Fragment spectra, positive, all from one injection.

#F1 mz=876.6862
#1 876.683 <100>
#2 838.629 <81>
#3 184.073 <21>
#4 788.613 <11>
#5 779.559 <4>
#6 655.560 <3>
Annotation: Tentative composition C52H95NO7P+. A better scan would help confirm this. Retention 488 s.

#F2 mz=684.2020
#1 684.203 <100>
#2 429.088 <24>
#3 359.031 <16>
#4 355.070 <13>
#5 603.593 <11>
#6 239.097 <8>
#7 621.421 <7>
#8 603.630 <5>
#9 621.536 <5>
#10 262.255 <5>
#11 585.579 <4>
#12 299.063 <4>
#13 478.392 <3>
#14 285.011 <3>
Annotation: Likely siloxane background ion. A better scan would help confirm this. Retention 489 s.

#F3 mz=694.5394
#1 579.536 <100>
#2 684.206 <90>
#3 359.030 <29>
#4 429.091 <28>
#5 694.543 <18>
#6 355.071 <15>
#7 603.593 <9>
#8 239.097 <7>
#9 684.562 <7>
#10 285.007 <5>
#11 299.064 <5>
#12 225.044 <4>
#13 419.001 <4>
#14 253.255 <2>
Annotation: Composition C37H77NO8P+; not identified further. Retention 489 s.

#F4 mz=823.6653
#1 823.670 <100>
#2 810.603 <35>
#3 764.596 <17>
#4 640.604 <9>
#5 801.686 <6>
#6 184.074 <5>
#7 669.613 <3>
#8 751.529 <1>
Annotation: Composition C46H93N2NaO6P+; not identified further. Retention 490 s.

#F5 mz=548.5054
#1 475.416 <100> [C31H55O3+]
#2 419.353 <84> [C27H47O3+]
#3 548.506 <58> [C35H66NO3+ (precursor)]
#4 149.060 <41> [C9H9O2+]
#5 167.070 <21> [C9H11O3+]
#6 107.050 <14> [C7H7O+]
#7 531.479 <12> [C35H63O3+]
#8 163.112 <6> [C11H15O+]
#9 219.174 <3>
#10 205.123 <3>
Annotation: [M+NH4]+ of C35H62O3; probably Irganox 1076, CCCCCCCCCCCCCCCCCCOC(=O)CCc1cc(C(C)(C)C)c(O)c(C(C)(C)C)c1 or a near isomer. Likely class: Fatty Acyls. Retention 491 s.
Structure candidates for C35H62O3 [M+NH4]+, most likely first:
- Irganox 1076, CCCCCCCCCCCCCCCCCCOC(=O)CCc1cc(C(C)(C)C)c(O)c(C(C)(C)C)c1 0.77
- octadecyl 3-(2,3-ditert-butyl-4-hydroxyphenyl)propanoate, CCCCCCCCCCCCCCCCCCOC(=O)CCc1ccc(O)c(C(C)(C)C)c1C(C)(C)C 0.03
- something else 0.20

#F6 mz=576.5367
#1 576.535 <100> [C37H70NO3+ (precursor)]
#2 475.416 <85> [C31H55O3+]
#3 419.353 <71> [C27H47O3+]
#4 149.060 <39> [C9H9O2+]
#5 548.505 <34> [C35H66NO3+]
#6 163.111 <15> [C11H15O+]
#7 167.070 <9> [C9H11O3+]
#8 219.175 <9> [C15H23O+]
#9 205.122 <7> [C13H17O2+]
#10 531.479 <6> [C35H63O3+]
#11 479.397 <2>
Annotation: Tentative composition C37H70NO3+. Retention 491 s.

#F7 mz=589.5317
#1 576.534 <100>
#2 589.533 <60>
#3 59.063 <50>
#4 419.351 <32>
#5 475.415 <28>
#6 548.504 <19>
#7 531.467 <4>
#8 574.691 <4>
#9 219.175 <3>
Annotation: Composition C37H69N2O3+; not identified further. This ion alone may not settle the call. Some main peaks are unassigned, so the spectrum may be mixed. Retention 491 s.

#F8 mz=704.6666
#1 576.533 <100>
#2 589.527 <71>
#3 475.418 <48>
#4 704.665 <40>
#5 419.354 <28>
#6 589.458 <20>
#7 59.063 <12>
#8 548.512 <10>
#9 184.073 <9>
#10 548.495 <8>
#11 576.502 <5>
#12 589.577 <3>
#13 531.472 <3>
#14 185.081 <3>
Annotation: Tentative formulas, best first: C44H86N3O3+ (score 0.12, explains 76%). Retention 492 s.

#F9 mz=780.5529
#1 780.552 <100> [C42H80NNaO8P+ (precursor)]
#2 764.620 <40>
#3 264.269 <13> [C18H34N+]
#4 491.370 <10>
#5 575.501 <9>
#6 721.477 <9> [C39H71NaO8P+]
#7 600.607 <8>
#8 467.371 <7>
#9 597.485 <6>
#10 579.534 <6>
#11 282.277 <4> [C18H36NO+]
#12 184.073 <3>
#13 385.275 <3> [C25H37O3+]
#14 764.559 <3>
Annotation: Tentative composition C42H80NNaO8P+. Likely class: Glycerophospholipids. Retention 492 s.

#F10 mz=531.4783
#1 419.353 <100> [C27H47O3+]
#2 475.413 <73> [C31H55O3+]
#3 149.060 <41> [C9H9O2+]
#4 531.474 <22> [C35H63O3+ (precursor)]
#5 167.070 <20> [C9H11O3+]
#6 163.111 <11> [C11H15O+]
#7 107.048 <10> [C7H7O+]
#8 475.286 <10>
#9 419.222 <10>
#10 449.361 <4>
#11 479.396 <4>
#12 219.177 <4>
#13 401.342 <3>
#14 395.159 <3>
Annotation: [M+H]+ of C35H62O3; probably Irganox 1076, CCCCCCCCCCCCCCCCCCOC(=O)CCc1cc(C(C)(C)C)c(O)c(C(C)(C)C)c1 or a near isomer. Retention 495 s.
Structure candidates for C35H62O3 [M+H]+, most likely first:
- Irganox 1076, CCCCCCCCCCCCCCCCCCOC(=O)CCc1cc(C(C)(C)C)c(O)c(C(C)(C)C)c1 0.76
- something else 0.24

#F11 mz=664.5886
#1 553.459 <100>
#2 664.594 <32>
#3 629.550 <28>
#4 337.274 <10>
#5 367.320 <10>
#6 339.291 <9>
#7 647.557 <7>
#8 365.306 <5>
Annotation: Composition C41H78NO5+; not identified further. Some main peaks are unassigned, so the spectrum may be mixed. Retention 495 s.

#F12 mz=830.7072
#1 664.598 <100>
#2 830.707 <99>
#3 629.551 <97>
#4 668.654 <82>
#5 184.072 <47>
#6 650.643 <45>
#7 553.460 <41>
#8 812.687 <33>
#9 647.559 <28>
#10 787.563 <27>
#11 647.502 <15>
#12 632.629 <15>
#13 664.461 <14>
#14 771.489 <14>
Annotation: Mass differences fit C6H10O5 to 668.654, C6H12O6 to 650.643. Retention 496 s.

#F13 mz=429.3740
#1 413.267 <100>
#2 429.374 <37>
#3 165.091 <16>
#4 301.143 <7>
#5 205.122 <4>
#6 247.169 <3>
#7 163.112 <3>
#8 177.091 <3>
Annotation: Composition C29H49O2+; not identified further. A better scan would help confirm this. Some main peaks are unassigned, so the spectrum may be mixed. Retention 497 s.

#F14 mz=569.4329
#1 569.435 <100> [C35H62KO3+ (precursor)]
#2 429.373 <31> [C29H49O2+]
#3 413.268 <20>
#4 165.090 <7> [C10H13O2+]
#5 429.315 <5> [C26H46KO2+]
#6 429.244 <4>
#7 289.217 <2> [C19H29O2+]
#8 429.267 <1>
#9 411.372 <1>
#10 163.112 <1>
#11 233.152 <1>
#12 383.333 <1>
#13 411.957 <1>
#14 301.130 <1>
Annotation: Tentatively Irganox 1076, CCCCCCCCCCCCCCCCCCOC(=O)CCc1cc(C(C)(C)C)c(O)c(C(C)(C)C)c1 or a related isomer (C35H62O3, [M+K]+). This ion alone may not settle the call. Retention 497 s.

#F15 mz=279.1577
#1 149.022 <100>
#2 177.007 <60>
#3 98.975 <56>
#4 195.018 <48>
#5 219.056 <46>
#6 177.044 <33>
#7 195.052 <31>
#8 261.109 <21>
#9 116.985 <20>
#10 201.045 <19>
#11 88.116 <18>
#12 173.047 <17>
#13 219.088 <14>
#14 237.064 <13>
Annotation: Composition C16H23O4+; not identified further. Some main peaks are unassigned, so the spectrum may be mixed. Retention 502 s.

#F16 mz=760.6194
#1 619.603 <100> [C41H79O3+]
#2 579.532 <42> [C37H71O4+]
#3 184.072 <40> [C5H15NO4P+]
#4 694.544 <8>
#5 185.077 <3>
Annotation: Tentative composition C43H87NO7P+. A better scan would help confirm this. Retention 502 s.

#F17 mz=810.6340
#1 801.680 <100>
#2 184.073 <95> [C5H15NO4P+]
#3 669.619 <56> [C45H81O3+]
#4 780.550 <8>
#5 760.583 <7>
#6 760.616 <4>
#7 619.604 <4>
#8 808.016 <3>
#9 627.531 <2>
Annotation: Tentative composition C47H89NO7P+. A better scan would help confirm this. Retention 503 s.

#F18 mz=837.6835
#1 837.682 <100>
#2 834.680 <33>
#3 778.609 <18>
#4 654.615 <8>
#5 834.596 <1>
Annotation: Composition C47H95N2NaO6P+; not identified further. Retention 503 s.

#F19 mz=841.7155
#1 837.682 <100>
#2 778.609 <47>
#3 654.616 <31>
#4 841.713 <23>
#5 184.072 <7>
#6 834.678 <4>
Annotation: Tentative composition C49H98N2O6P+. Some main peaks are unassigned, so the spectrum may be mixed. Retention 504 s.

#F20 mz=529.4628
#1 529.463 <100> [C35H61O3+ (precursor)]
#2 259.169 <34> [C17H23O2+]
#3 221.117 <27> [C13H17O3+]
#4 165.055 <26> [C9H9O3+]
#5 147.044 <17> [C9H7O2+]
#6 473.400 <14> [C31H53O3+]
#7 203.106 <11> [C13H15O2+]
#8 277.180 <5> [C17H25O3+]
#9 57.072 <1>
Annotation: Tentatively CCCCCCCCCCCCCCCCCCOC(=O)C=Cc1cc(C(C)(C)C)c(O)c(C(C)(C)C)c1 or a related isomer (C35H60O3, [M+H]+). Retention 506 s.
Structure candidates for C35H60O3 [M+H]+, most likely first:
- CCCCCCCCCCCCCCCCCCOC(=O)C=Cc1cc(C(C)(C)C)c(O)c(C(C)(C)C)c1 0.69
- something else 0.31

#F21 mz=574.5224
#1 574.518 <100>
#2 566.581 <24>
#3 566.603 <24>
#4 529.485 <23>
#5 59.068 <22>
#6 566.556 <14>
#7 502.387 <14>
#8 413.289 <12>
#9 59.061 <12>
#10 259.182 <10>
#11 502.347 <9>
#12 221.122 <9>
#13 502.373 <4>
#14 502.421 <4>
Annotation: Composition C37H68NO3+; not identified further. A better scan would help confirm this. Retention 507 s.

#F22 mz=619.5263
#1 619.529 <100> [C37H72NaO5+ (precursor)]
#2 579.537 <77> [C37H71O4+]
#3 341.307 <21> [C21H41O3+]
#4 313.276 <19> [C19H37O3+]
#5 327.290 <16> [C20H39O3+]
#6 614.564 <6>
#7 614.586 <5>
#8 597.538 <3>
#9 587.513 <3>
#10 614.473 <2>
#11 614.190 <2>
Annotation: Tentative composition C37H72NaO5+. Retention 508 s.

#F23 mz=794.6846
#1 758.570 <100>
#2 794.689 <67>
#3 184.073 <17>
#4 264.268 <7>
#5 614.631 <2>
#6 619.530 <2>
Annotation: Tentative composition C48H92NO7+. A better scan would help confirm this. Some main peaks are unassigned, so the spectrum may be mixed. Retention 508 s.

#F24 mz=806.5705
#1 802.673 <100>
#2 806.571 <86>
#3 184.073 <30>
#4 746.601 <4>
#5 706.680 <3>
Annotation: Tentative composition C46H81NO8P+. Retention 511 s.

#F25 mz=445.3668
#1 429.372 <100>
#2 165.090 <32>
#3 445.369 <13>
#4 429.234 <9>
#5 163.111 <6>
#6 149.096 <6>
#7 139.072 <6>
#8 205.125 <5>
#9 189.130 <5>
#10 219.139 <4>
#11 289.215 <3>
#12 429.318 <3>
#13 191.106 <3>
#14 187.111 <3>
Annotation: Tentative composition C29H49O3+. The call may need more than this one scan. Retention 512 s.

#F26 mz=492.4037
#1 102.128 <100>
#2 429.375 <87> [C29H49O2+]
#3 445.365 <36> [C29H49O3+]
#4 363.173 <23>
#5 475.290 <10>
#6 307.294 <10>
#7 165.089 <7>
#8 251.045 <6>
#9 60.085 <4>
#10 163.130 <4>
#11 149.027 <3>
Annotation: Composition C30H54NO4+; not identified further. A better scan would help confirm this. Retention 512 s.

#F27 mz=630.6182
#1 264.269 <100> [C18H34N+]
#2 604.605 <99> [C40H78NO2+]
#3 630.618 <77> [C42H80NO2+ (precursor)]
#4 622.617 <16>
#5 282.278 <14> [C18H36NO+]
#6 586.592 <13> [C40H76NO+]
#7 252.268 <7> [C17H34N+]
#8 612.613 <6>
#9 250.251 <4> [C17H32N+]
#10 574.588 <3>
#11 236.236 <2>
Annotation: Tentative composition C42H80NO2+. Likely class: Sphingolipids. A better scan would help confirm this. Retention 513 s.

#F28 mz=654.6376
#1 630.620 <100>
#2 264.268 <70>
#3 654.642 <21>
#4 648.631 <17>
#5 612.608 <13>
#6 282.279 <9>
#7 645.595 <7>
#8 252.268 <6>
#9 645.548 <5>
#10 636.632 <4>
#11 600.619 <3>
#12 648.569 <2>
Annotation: Tentative composition C41H84NO4+. Some main peaks are unassigned, so the spectrum may be mixed. Retention 513 s.

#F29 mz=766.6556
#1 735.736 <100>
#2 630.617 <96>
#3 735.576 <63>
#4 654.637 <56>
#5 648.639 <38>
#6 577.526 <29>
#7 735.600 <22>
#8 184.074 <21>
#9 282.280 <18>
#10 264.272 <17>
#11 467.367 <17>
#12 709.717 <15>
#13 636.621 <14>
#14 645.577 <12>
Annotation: Tentative composition C46H88NO7+. Retention 514 s.

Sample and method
Organism: Mus musculus
Study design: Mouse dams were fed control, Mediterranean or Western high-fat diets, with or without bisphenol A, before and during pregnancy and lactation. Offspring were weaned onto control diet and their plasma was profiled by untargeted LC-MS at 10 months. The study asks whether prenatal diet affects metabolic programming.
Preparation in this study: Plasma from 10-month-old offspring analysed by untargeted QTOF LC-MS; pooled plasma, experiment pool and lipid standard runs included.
Run details: treatment: maternal control diet plus BPA; material: plasma; time: 10 months
Dataset: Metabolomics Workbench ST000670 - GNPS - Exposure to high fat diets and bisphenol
